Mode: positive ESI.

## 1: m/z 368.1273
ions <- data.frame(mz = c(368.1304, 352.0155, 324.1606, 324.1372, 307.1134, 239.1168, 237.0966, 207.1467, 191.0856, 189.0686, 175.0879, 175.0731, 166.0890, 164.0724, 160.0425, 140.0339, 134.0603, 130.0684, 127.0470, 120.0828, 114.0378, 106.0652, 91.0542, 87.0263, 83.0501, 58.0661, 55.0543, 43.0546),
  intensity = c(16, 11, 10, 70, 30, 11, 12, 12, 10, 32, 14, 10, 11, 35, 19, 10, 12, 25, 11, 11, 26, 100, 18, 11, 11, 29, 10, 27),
  label = c("precursor", NA, NA, "C15H22N3O3S+", NA, NA, NA, NA, NA, "C7H13N2O2S+", NA, NA, "C6H16NO2S+", NA, "C6H10NO2S+", "C6H6NO3+", "C8H8NO+", "C6H12NS+", NA, NA, "C5H8NS+", "C7H8N+", "C7H7+", "C4H7S+", "C5H7O+", "C3H8N+", "C4H7+", "C3H7+"))
ID: Tentative composition C16H22N3O5S+. (p = 0.63).
Possible structures for C16H21N3O5S [M+H]+ (probability): CC1(C)SC(C(NC(=O)C(N)c2ccccc2)C(=O)O)NC1C(=O)O: 0.09; CC1(C)SC(C(NC(=O)C(N)c2ccccc2)C2OO2)NC1C(=O)O: 0.05; other: 0.86

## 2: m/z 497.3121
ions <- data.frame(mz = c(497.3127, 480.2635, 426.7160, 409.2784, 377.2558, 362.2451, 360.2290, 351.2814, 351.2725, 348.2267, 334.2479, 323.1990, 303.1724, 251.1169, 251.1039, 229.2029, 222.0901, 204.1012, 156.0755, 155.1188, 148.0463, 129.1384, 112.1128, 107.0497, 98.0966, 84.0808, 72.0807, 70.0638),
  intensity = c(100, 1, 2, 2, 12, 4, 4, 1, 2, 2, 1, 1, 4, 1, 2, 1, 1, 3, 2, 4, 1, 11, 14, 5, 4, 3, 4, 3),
  label = c("precursor", NA, NA, NA, "C20H33N4O3+", "C22H34O4+•", "C20H30N3O3+", NA, NA, NA, NA, NA, "C20H21N3+•", NA, NA, "C11H25N4O+", "C13H10N4+•", "C12H14NO2+", NA, "C8H15N2O+", NA, "C7H17N2+", "C7H14N+", "C7H7O+", "C6H12N+", "C5H10N+", "C4H10N+", NA))
ID: C28H41N4O4+; most likely C28H40N4O4 as [M+H]+. No structure assigned. (p = 0.89).
Possible structures for C28H40N4O4 [M+H]+ (probability): O=C1CC(c2ccc(O)cc2)NCCCNCCCCN(C(=O)CCc2ccc(O)cc2)CCCN1 (in silico): 0.20; other: 0.80

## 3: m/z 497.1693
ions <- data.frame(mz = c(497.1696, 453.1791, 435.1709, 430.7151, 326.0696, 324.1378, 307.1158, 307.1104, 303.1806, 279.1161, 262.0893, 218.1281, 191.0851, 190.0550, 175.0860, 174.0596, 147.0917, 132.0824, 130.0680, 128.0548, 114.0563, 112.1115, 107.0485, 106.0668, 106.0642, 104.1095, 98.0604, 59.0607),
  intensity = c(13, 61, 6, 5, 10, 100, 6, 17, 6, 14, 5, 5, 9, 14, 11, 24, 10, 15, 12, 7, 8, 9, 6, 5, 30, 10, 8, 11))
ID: Precursor loses CO2 to 453.1791. By mass alone: 147.0917 C9H11N2+, 98.0604 C5H8NO+, 59.0607 C2H7N2+. No confident formula. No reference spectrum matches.

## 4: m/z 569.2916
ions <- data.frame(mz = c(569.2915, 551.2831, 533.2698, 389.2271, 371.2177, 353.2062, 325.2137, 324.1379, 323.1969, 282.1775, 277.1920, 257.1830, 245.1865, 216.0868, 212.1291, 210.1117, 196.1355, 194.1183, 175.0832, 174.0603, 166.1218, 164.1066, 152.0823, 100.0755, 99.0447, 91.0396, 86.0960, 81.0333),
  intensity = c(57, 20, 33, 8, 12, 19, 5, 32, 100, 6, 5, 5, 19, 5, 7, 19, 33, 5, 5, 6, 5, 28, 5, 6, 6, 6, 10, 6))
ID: Precursor loses 2 H2O to 533.2698, C12H20O10 to 245.1865. By mass alone: 164.1066 C10H14NO+, 100.0755 C5H10NO+, 86.0960 C5H12N+, 81.0333 C5H5O+. No confident formula. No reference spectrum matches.

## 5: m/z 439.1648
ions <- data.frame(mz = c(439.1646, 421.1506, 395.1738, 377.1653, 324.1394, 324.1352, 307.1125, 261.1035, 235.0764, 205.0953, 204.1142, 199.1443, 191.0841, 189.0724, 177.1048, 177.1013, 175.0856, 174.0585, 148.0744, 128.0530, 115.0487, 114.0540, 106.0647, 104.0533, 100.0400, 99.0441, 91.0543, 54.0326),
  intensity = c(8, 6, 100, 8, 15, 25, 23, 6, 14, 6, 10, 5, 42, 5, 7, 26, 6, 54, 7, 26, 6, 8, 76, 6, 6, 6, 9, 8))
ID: By mass alone: 106.0647 C7H8N+, 99.0441 C5H7O2+, 91.0543 C7H7+. No confident formula. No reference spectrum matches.

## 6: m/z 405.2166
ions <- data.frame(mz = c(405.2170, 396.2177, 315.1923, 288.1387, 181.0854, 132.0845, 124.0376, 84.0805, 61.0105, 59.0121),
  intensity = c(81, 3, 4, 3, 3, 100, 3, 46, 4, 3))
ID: By mass alone: 84.0805 C5H10N+. Tentative formulas, best first: C17H33N4O5S+ 0.09. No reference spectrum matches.

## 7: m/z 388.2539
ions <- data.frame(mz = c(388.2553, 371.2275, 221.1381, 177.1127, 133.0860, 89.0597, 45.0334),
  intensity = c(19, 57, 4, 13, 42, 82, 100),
  label = c("precursor", "C16H35O9+", NA, "C8H17O4+ (*CCOCCOCCOCCO)", "C6H13O3+ (*CCOCCOCCO)", "C4H9O2+ (*CCOCCO)", "C2H5O+"))
ID: Likely Octaethylene glycol, OCCOCCOCCOCCOCCOCCOCCOCCO (C16H34O9, [M+NH4]+). (p = 0.87).
Possible structures for C16H34O9 [M+NH4]+ (probability): Octaethylene glycol, OCCOCCOCCOCCOCCOCCOCCOCCO: 0.87; other: 0.13

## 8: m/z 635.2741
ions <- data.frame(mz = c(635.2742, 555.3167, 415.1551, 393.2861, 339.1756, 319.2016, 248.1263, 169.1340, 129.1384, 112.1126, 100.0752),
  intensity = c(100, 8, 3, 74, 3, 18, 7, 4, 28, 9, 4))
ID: Precursor loses SO3 to 555.3167. By mass alone: 169.1340 C9H17N2O+, 129.1384 C7H17N2+, 112.1126 C7H14N+. Tentative formulas, best first: C30H43N4O9S+ 0.25. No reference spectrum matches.
